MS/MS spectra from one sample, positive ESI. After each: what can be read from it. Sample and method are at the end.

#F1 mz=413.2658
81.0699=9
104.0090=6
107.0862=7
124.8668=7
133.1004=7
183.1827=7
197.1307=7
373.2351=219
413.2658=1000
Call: Ion formula probably C24H38NaO4+. Estimated probability 0.83. Retention time: 5.1 min.
Peaks: 413.2658: precursor | 373.2351: C21H34NaO4+ loss of C3H4 | 81.0699: C6H9+

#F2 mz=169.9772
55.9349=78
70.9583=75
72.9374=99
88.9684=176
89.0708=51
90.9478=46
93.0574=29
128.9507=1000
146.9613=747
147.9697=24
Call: Reads as inorganic or metal-containing ion. Estimated probability 0.80. Retention time: 5.2 min.

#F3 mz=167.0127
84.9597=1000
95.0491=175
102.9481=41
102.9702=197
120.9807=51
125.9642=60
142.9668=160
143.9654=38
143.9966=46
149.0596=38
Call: Reads as inorganic or metal-containing ion. Estimated probability 0.80. Retention time: 5.6 min.

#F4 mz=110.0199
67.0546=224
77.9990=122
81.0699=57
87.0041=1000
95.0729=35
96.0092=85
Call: Probably not a sample metabolite as such: magnesium adduct ion, MgC2H4N3O+. This scan alone may not settle the call. Estimated probability 0.90. Retention time: 5.2 min.

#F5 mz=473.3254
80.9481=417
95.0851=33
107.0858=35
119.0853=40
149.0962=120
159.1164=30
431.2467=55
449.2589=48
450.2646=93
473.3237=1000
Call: Ion formula C29H45O5+; adduct and structure open. This scan alone may not settle the call. Retention time: 5.2 min.

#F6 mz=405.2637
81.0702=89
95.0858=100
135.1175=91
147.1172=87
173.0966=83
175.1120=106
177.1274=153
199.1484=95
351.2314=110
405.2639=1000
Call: [M+H]+ of C24H36O5; a weak lead is 6,7-diketolithocholic acid, CC(CCC(=O)O)C1CCC2C3C(=O)C(=O)C4CC(O)CCC4(C)C3CCC12C or something close to it. Estimated probability 0.57. Retention time: 5.2 min.
Peaks: 405.2639: precursor | 351.2314: C24H31O2+ loss of 3 H2O | 199.1484: C15H19+ | 177.1274: C12H17O+ | 175.1120: C12H15O+ | 173.0966: C12H13O+ | 147.1172: C11H15+ | 135.1175: C10H15+ | 95.0858: C7H11+ | 81.0702: C6H9+
Structure candidates for C24H36O5 [M+H]+, most likely first: 6,7-diketolithocholic acid, CC(CCC(=O)O)C1CCC2C3C(=O)C(=O)C4CC(O)CCC4(C)C3CCC12C (0.19) | 2beta,3beta-Dihydroxy-6-oxo-5alpha-chol-7-en-24-oic acid, CC(CCC(=O)O)C1CCC2C3=CC(=O)C4CC(O)C(O)CC4(C)C3CCC21C (0.07) | other (0.74)

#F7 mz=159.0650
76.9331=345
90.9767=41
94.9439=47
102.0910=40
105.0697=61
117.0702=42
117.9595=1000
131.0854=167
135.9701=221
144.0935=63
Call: Reads as inorganic or metal-containing ion. This scan alone may not settle the call. Estimated probability 0.78. Retention time: 5.5 min.

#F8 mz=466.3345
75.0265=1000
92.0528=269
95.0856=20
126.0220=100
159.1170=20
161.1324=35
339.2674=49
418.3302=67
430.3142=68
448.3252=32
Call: [M+H]+ of C27H47NO3S; a weak lead is CSCCNC(=O)CCC(C)C1CCC2C3CCC4CC(O)CCC4(C)C3CC(O)C12C or something close to it. Estimated probability 0.52. Retention time: 5.3 min.
Peaks: 430.3142: C27H44NOS+ loss of 2 H2O | 418.3302: C26H44NO3+ loss of CH4S | 339.2674: C24H35O+ | 126.0220: C2H8NO3S+ | 92.0528: C3H10NS+ | 75.0265: C3H7S+
Structure candidates for C27H47NO3S [M+H]+, most likely first: CSCCNC(=O)CCC(C)C1CCC2C3CCC4CC(O)CCC4(C)C3CC(O)C12C (0.24) | CSCCNC(=O)CCC(C)C1CCC2C3C(O)CC4CC(O)CCC4(C)C3CCC12C (0.19) | other (0.57)

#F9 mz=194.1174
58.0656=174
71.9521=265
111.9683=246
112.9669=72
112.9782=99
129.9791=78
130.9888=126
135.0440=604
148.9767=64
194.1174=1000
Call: C11H16NO2+; most likely C11H16NO2 as [M]+. No structure assigned. Retention time: 5.7 min.

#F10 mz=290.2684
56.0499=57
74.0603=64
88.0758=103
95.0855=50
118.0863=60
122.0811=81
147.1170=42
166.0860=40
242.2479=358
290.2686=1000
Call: C16H36NO3+; most likely C16H35NO3 as [M+H]+. No structure assigned. Class: Organonitrogen compounds. Estimated probability 0.86. Retention time: 5.1 min.
Peaks: 290.2686: precursor | 242.2479: C15H32NO+ loss of CH4O2 | 147.1170: C11H15+ | 122.0811: C4H12NO3+ | 118.0863: C5H12NO2+ | 95.0855: C7H11+ | 88.0758: C4H10NO+ | 74.0603: C3H8NO+ | 56.0499: C3H6N+
Structure candidates for C16H35NO3 [M+H]+, most likely first: N,N-bis(2-hydroxyethyl)dodecan-1-amine oxide, CCCCCCCCCCCC[N+]([O-])(CCO)CCO (0.49) | other (0.51)

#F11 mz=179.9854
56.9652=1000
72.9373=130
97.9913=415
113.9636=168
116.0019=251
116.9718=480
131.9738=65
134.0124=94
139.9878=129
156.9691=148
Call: Reads as inorganic or metal-containing ion. Estimated probability 0.80. Retention time: 5.5 min.

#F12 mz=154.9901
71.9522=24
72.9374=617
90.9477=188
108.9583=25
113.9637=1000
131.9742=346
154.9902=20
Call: Reads as inorganic or metal-containing ion. Estimated probability 0.80. Retention time: 5.8 min.

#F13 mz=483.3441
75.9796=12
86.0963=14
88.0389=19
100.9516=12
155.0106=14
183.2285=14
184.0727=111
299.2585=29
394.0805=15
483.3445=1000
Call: Low-mass fragments fit 88.0389 C3H6NO2+, 86.0963 C5H12N+. Formula: undetermined. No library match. Retention time: 5.8 min.

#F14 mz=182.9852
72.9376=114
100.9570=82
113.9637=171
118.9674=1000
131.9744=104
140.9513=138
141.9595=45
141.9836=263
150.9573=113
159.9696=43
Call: Reads as inorganic or metal-containing ion. Estimated probability 0.80. Retention time: 5.5 min.

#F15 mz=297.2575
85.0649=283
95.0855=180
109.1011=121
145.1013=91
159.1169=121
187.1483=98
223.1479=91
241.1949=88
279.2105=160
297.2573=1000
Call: Ion formula probably C22H33+. This scan alone may not settle the call. Estimated probability 0.89. Retention time: 5.1 min.
Peaks: 297.2573: precursor | 241.1949: C18H25+ loss of C4H8 | 187.1483: C14H19+ | 159.1169: C12H15+ | 145.1013: C11H13+ | 109.1011: C8H13+ | 95.0855: C7H11+
Structure candidates for C22H36O2 [M+H-2H2O]+, most likely first: Ganaxolone, CC(=O)C1CCC2C3CCC4CC(C)(O)CCC4(C)C3CCC12C (0.14) | other (0.86)

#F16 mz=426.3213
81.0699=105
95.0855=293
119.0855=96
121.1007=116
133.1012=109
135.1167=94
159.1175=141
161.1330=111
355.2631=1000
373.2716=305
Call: [M+NH4]+ of C24H40O5; best candidate, uncertain: Muricholic acid, CC(CCC(=O)O)C1CCC2C3C(O)C(O)C4CC(O)CCC4(C)C3CCC12C. Estimated probability 0.67. Retention time: 5.0 min.
Peaks: 355.2631: C24H35O2+ loss of H9NO3 | 161.1330: C12H17+ | 159.1175: C12H15+ | 135.1167: C10H15+ | 133.1012: C10H13+ | 121.1007: C9H13+ | 119.0855: C9H11+ | 95.0855: C7H11+ | 81.0699: C6H9+
Structure candidates for C24H40O5 [M+NH4]+, most likely first: Muricholic acid, CC(CCC(=O)O)C1CCC2C3C(O)C(O)C4CC(O)CCC4(C)C3CCC12C (0.67) | CC(CCC(=O)O)C1CCC2C3C(O)CC4CC(O)CCC4(C)C3C(O)CC12C (0.05) | other (0.28)

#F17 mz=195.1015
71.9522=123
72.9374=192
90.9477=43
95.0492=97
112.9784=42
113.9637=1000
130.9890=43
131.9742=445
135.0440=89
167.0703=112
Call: C11H15O3+; most likely C11H14O3 as [M+H]+. No structure assigned. Much of the strong signal is not assigned to this ion. Retention time: 5.5 min.

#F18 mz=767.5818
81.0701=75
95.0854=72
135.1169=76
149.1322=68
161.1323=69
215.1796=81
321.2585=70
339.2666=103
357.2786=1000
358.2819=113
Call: [M+H]+ of C48H78O7; a weak lead is CC(CCC(=O)OC1CCC2(C)C(CCC3C2CC(O)C2(C)C(C(C)CCC(=O)O)CCC32)C1)C1CCC2C3CCC4CC(O)CCC4(C)C3CC(O)C12C or something close to it. Estimated probability 0.51. Retention time: 5.8 min.
Peaks: 357.2786: C24H37O2+ | 321.2585: C24H33+ | 215.1796: C16H23+ | 161.1323: C12H17+ | 149.1322: C11H17+ | 135.1169: C10H15+ | 95.0854: C7H11+ | 81.0701: C6H9+

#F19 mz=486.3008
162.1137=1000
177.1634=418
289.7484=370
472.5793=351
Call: Ion formula probably C27H45NNaO3S+. This ion alone may not settle the call. Retention time: 5.6 min.

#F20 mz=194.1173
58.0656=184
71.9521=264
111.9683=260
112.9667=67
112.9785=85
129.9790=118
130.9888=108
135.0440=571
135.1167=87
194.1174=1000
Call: C11H16NO2+; most likely C11H16NO2 as [M]+. No structure assigned. Retention time: 5.3 min.

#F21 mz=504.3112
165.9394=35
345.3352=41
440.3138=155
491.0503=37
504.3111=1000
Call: Ion formula probably C27H47NNaO4S+. Estimated probability 0.70. Retention time: 5.0 min.
Peaks: 504.3111: precursor | 440.3138: C26H43NNaO3+ loss of CH4OS | 345.3352: C21H45O3+

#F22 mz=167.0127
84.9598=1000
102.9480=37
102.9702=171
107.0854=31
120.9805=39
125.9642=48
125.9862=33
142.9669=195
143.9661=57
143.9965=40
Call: Reads as inorganic or metal-containing ion. Estimated probability 0.80. Retention time: 5.0 min.

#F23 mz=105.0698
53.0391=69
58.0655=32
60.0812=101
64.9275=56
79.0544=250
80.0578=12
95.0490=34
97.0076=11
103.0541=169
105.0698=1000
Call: Ion formula C8H9+; adduct and structure open. Retention time: 5.8 min.

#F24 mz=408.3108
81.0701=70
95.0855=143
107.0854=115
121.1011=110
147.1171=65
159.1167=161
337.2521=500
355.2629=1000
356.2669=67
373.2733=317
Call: [M+NH4]+ of C24H38O4; a weak lead is 7alpha-hydroxy-3-oxo-5beta-cholan-24-oate, CC(CCC(=O)O)C1CCC2C3C(O)CC4CC(=O)CCC4(C)C3CCC12C or something close to it. Estimated probability 0.67. Retention time: 5.8 min.
Peaks: 373.2733: C24H37O3+ loss of H2O + NH3 | 355.2629: C24H35O2+ loss of 2 H2O + NH3 | 337.2521: C24H33O+ loss of H9NO3 | 159.1167: C12H15+ | 147.1171: C11H15+ | 121.1011: C9H13+ | 107.0854: C8H11+ | 95.0855: C7H11+ | 81.0701: C6H9+
Structure candidates for C24H38O4 [M+NH4]+, most likely first: Apocholic acid, CC(CCC(=O)O)C1CCC2=C3CCC4CC(O)CCC4(C)C3CC(O)C21C (0.30) | 7alpha-hydroxy-3-oxo-5beta-cholan-24-oate, CC(CCC(=O)O)C1CCC2C3C(O)CC4CC(=O)CCC4(C)C3CCC12C (0.12) | other (0.58)

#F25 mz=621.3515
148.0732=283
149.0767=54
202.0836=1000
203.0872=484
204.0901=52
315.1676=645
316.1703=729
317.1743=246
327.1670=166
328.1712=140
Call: Ion formula probably C33H48N4NaO6+. The selected precursor is its M+2 isotope peak. Estimated probability 0.60. Retention time: 5.2 min.

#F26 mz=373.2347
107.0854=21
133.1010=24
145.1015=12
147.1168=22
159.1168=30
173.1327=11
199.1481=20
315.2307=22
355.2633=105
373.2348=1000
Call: Ion formula probably C21H34NaO4+. Estimated probability 0.50. Retention time: 5.1 min.
Peaks: 373.2348: precursor | 199.1481: C15H19+ | 173.1327: C13H17+ | 159.1168: C12H15+ | 147.1168: C11H15+ | 145.1015: C11H13+ | 133.1010: C10H13+ | 107.0854: C8H11+
Structure candidates for C21H34O4 [M+Na]+, most likely first: Tetrahydrocorticosterone, CC12CC(O)C3C(CCC4CC(O)CCC43C)C1CCC2C(=O)CO (0.38) | other (0.62)

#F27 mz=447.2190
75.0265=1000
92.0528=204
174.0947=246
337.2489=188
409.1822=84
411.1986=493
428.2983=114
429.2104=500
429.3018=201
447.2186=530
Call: Neutral losses: 2 H2O to 411.1986. Formula: undetermined. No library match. Retention time: 5.2 min.

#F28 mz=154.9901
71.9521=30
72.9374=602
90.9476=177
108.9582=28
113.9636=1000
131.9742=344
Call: Reads as inorganic or metal-containing ion. Estimated probability 0.80. Retention time: 4.9 min.

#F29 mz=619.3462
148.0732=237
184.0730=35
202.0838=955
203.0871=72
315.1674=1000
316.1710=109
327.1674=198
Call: Likely Stercobilinogen, CCC1C(=O)NC(Cc2[nH]c(Cc3[nH]c(CC4NC(=O)C(C)C4CC)c(C)c3CCC(=O)O)c(CCC(=O)O)c2C)C1C (C33H48N4O6, [M+Na]+). Estimated probability 0.77. Retention time: 5.2 min.
Peaks: 202.0838: C10H13NNaO2+ | 148.0732: C7H11NNaO+
Structure candidates for C33H48N4O6 [M+Na]+, most likely first: Stercobilinogen, CCC1C(=O)NC(Cc2[nH]c(Cc3[nH]c(CC4NC(=O)C(C)C4CC)c(C)c3CCC(=O)O)c(CCC(=O)O)c2C)C1C (0.77) | other (0.23)

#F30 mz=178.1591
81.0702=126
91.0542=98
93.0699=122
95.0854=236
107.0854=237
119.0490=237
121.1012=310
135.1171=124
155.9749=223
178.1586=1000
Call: Ion formula probably C12H20N+. Estimated probability 0.75. Retention time: 5.7 min.
Peaks: 178.1586: precursor | 135.1171: C10H15+ loss of C2H5N | 121.1012: C9H13+ loss of C3H7N | 107.0854: C8H11+ loss of C4H9N | 95.0854: C7H11+ loss of C5H9N | 93.0699: C7H9+ loss of C5H11N | 91.0542: C7H7+ loss of C5H13N | 81.0702: C6H9+ loss of C6H11N

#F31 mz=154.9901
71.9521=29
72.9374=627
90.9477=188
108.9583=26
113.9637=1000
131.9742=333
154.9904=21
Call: Reads as inorganic or metal-containing ion. Estimated probability 0.80. Retention time: 5.4 min.

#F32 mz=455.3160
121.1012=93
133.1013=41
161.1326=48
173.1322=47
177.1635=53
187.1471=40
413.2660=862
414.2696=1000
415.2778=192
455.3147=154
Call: Ion formula C29H43O4+; adduct and structure open. This scan alone may not settle the call. Much of the strong signal is not assigned to this ion. Retention time: 5.4 min.

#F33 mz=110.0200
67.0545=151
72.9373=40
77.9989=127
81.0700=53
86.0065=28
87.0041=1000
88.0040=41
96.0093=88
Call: Formula: undetermined. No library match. Retention time: 5.8 min.

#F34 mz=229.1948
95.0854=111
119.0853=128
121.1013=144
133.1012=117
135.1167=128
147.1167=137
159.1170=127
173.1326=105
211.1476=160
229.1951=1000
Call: Ion formula C17H25+; adduct and structure open. Estimated probability 0.99. Retention time: 5.2 min.
Peaks: 229.1951: precursor | 173.1326: C13H17+ loss of C4H8 | 159.1170: C12H15+ loss of C5H10 | 147.1167: C11H15+ loss of C6H10 | 135.1167: C10H15+ loss of C7H10 | 133.1012: C10H13+ loss of C7H12 | 121.1013: C9H13+ | 119.0853: C9H11+ | 95.0854: C7H11+

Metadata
Sample origin: Rattus
Acquired on: Q Exactive
Study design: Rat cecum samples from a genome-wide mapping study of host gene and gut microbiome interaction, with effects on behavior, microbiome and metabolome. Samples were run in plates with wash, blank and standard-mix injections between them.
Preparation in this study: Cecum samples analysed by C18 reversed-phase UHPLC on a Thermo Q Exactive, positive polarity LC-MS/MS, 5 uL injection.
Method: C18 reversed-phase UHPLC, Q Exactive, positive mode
Material: cecum
Title: SEED - Rat Cecum
Keywords: SEED, CMI, rat, cecum
Accession: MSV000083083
